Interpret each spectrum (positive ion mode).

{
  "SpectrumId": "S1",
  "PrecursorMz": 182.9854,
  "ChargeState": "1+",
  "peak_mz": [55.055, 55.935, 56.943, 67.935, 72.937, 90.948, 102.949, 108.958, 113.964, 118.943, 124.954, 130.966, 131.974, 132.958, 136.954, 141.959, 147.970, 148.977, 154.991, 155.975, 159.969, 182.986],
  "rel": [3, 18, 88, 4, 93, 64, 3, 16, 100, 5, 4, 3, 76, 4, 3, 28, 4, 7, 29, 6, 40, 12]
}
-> Reads as inorganic or metal-containing ion. Estimated probability 0.80. Observed at 10.7 min. Energy setting: 57.

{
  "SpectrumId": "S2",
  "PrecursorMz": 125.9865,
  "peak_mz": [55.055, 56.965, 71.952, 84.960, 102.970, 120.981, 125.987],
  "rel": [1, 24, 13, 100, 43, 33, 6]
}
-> Reads as calcium adduct ion (CaC3H4NO2+). Estimated probability 0.65. Observed at 10.7 min. Energy setting: 57.

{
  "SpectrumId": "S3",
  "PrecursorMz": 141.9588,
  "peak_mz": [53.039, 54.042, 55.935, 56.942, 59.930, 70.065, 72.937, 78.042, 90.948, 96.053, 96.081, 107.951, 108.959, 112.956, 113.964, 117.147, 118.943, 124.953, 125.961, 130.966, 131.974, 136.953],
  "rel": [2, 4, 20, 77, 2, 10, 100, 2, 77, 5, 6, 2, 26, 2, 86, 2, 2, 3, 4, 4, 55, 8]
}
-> Reads as inorganic or metal-containing ion. Estimated probability 0.80. Observed at 10.7 min. Energy setting: 57.

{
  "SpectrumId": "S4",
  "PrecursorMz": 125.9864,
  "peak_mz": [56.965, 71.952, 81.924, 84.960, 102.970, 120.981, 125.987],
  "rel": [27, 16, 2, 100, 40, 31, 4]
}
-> Reads as calcium adduct ion (CaC3H4NO2+). Estimated probability 0.65. Observed at 10.7 min. Energy setting: 57.

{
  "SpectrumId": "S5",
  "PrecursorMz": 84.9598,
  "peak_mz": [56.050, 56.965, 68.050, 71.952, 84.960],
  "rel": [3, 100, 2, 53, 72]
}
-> Reads as inorganic or metal-containing ion. Estimated probability 0.80. Observed at 10.7 min. Energy setting: 57.

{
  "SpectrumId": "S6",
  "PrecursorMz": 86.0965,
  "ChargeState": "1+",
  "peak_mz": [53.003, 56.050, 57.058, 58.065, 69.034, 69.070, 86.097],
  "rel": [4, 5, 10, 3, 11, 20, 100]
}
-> Likely formula C5H11N ([M+H]+, ion C5H12N+). Estimated probability 0.80. Observed at 10.7 min. Energy setting: 57.
Fragment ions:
m/z 56.050 C3H6N+ loss of C2H6
m/z 58.065 C3H8N+ loss of C2H4
m/z 69.070 C5H9+ loss of NH3
m/z 86.097 precursor
Structure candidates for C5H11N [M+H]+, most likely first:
7% pentan-2-imine, CCCC(C)=N
7% Piperidine, C1CCNCC1
86% something else

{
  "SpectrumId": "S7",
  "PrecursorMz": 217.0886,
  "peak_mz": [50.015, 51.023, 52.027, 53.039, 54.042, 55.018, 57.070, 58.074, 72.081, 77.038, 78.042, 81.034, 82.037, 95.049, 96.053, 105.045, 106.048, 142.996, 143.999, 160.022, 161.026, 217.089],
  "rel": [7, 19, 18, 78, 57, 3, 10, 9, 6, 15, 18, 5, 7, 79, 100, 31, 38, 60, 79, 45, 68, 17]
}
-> Reads as magnesium adduct ion (MgC4H16N3O4Na+). Estimated probability 0.55. Observed at 10.7 min. Energy setting: 57.

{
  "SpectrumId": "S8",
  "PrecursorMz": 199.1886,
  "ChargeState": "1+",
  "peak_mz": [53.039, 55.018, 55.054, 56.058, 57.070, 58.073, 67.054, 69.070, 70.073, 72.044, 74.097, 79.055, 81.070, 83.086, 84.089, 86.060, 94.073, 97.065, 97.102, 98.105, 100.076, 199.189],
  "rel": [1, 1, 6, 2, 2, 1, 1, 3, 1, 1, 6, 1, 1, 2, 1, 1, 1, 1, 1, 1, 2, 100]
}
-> Small ions: 74.097 C4H12N+. Observed at 10.7 min. Energy setting: 57.

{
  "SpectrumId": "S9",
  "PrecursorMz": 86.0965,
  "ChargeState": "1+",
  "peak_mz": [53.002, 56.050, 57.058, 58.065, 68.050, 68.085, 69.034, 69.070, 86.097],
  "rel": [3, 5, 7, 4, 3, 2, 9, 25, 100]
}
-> Likely formula C5H11N ([M+H]+, ion C5H12N+). Estimated probability 0.80. Observed at 10.6 min. Energy setting: 57.
Fragment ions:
m/z 56.050 C3H6N+ loss of C2H6
m/z 58.065 C3H8N+ loss of C2H4
m/z 69.070 C5H9+ loss of NH3
m/z 86.097 precursor
Structure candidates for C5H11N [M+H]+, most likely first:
7% pentan-2-imine, CCCC(C)=N
7% Piperidine, C1CCNCC1
86% something else

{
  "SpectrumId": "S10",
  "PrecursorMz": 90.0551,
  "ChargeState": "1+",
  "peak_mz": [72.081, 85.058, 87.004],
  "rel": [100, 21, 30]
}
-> Best ion formula, uncertain: C3H8NO2+. Some main peaks are unassigned, so the spectrum may be mixed. Observed at 10.6 min. Energy setting: 57.

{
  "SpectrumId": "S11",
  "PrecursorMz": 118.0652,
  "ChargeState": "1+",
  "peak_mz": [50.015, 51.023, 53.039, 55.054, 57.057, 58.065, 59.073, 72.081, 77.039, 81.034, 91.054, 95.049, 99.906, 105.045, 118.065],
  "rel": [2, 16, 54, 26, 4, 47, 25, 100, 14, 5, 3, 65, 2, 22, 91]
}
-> The ion is C8H8N+. Observed at 10.6 min. Energy setting: 57.

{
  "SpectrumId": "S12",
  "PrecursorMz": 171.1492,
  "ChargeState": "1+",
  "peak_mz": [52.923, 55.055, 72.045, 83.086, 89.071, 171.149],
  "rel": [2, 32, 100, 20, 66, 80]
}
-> Likely formula C9H18N2O ([M+H]+, ion C9H19N2O+). Estimated probability 0.90. Observed at 10.8 min. Energy setting: 57.
Fragment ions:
m/z 55.055 C4H7+
m/z 72.045 C3H6NO+ loss of C6H13N
m/z 83.086 C6H11+ loss of C3H8N2O
m/z 89.071 C3H9N2O+ loss of C6H10
m/z 171.149 precursor
Structure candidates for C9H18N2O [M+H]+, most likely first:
28% 3-Cyclohexyl-1,1-dimethylurea, CN(C)C(=O)NC1CCCCC1
72% something else

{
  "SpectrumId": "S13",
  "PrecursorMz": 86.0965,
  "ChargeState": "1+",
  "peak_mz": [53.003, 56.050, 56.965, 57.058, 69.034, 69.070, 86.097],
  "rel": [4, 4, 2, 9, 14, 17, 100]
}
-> Likely formula C5H11N ([M+H]+, ion C5H12N+). Estimated probability 0.78. Observed at 10.7 min. Energy setting: 57.
Fragment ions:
m/z 56.050 C3H6N+ loss of C2H6
m/z 69.070 C5H9+ loss of NH3
m/z 86.097 precursor
Structure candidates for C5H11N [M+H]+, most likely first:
7% pentan-2-imine, CCCC(C)=N
7% Piperidine, C1CCNCC1
86% something else

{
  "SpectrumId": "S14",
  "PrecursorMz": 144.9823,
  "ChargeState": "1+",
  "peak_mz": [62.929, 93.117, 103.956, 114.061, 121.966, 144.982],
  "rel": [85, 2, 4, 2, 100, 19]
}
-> Reads as inorganic or metal-containing ion. Estimated probability 0.80. Observed at 10.6 min. Energy setting: 57.

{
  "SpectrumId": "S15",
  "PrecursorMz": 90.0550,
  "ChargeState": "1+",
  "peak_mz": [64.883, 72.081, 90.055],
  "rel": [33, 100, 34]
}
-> The ion is C3H8NO2+. This scan alone may not settle the call. Some main peaks are unassigned, so the spectrum may be mixed. Observed at 10.7 min. Energy setting: 57.

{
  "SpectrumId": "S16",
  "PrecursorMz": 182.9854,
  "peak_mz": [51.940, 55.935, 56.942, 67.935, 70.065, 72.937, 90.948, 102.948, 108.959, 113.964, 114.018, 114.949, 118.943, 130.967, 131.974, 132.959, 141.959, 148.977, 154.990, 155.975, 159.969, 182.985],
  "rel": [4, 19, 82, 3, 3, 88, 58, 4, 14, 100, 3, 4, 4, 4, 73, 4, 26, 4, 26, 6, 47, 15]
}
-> Reads as inorganic or metal-containing ion. Estimated probability 0.80. Observed at 10.6 min. Energy setting: 57.

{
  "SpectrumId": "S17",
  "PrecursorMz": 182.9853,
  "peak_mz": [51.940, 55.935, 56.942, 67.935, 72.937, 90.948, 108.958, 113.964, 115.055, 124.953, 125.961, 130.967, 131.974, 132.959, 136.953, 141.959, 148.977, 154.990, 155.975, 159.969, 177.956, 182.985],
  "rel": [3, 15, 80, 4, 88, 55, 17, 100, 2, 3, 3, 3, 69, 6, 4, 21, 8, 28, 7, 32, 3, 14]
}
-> Reads as inorganic or metal-containing ion. Estimated probability 0.80. Observed at 10.7 min. Energy setting: 57.

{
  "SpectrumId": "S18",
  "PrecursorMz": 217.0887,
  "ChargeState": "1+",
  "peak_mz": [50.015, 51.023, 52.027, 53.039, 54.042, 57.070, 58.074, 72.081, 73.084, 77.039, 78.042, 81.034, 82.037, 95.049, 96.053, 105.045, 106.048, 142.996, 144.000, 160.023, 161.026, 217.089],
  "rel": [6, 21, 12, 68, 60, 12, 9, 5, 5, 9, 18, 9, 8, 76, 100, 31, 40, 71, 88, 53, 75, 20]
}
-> Reads as magnesium adduct ion (MgC4H16N3O4Na+). Estimated probability 0.55. Observed at 10.6 min. Energy setting: 57.

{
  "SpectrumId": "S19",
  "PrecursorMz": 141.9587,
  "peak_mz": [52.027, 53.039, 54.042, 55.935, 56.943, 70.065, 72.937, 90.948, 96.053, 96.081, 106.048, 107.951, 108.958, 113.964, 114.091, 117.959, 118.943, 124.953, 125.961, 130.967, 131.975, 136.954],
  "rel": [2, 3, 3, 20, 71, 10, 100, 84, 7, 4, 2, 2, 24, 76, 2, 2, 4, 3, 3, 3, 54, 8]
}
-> Reads as inorganic or metal-containing ion. Estimated probability 0.80. Observed at 10.8 min. Energy setting: 57.

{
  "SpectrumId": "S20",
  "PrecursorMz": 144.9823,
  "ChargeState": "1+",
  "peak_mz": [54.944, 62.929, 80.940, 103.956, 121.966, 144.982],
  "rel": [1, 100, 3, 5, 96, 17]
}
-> Reads as inorganic or metal-containing ion. Estimated probability 0.80. Observed at 10.7 min. Energy setting: 57.

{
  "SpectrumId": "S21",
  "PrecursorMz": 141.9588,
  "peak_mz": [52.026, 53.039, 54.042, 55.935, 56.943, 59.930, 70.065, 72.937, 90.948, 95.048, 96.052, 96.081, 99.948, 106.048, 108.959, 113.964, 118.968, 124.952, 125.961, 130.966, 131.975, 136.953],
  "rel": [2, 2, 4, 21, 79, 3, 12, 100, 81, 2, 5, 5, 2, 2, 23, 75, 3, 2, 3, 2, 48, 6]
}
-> Reads as inorganic or metal-containing ion. Estimated probability 0.80. Observed at 10.6 min. Energy setting: 57.

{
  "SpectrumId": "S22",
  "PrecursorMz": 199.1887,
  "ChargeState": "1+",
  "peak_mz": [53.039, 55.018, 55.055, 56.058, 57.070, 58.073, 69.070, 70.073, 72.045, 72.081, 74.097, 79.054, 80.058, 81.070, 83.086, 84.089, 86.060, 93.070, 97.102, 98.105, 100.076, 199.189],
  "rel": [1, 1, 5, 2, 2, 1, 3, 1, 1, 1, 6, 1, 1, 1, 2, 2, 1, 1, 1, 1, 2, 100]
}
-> Small ions: 74.097 C4H12N+. Observed at 10.6 min. Energy setting: 57.

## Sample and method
Species named by the depositors: Eggerthella lenta
Acquired on: Thermo Q Exactive HF hybrid Orbitrap
Sample metadata: arg group: R; chromatography: HILIC; ACQUITY UPLC BEH Amide (150 x 2.1mm,1.7um); material: Bacterial culture supernatant; time: 44; sample: R_c_TP3i_2; time point: TP3
Data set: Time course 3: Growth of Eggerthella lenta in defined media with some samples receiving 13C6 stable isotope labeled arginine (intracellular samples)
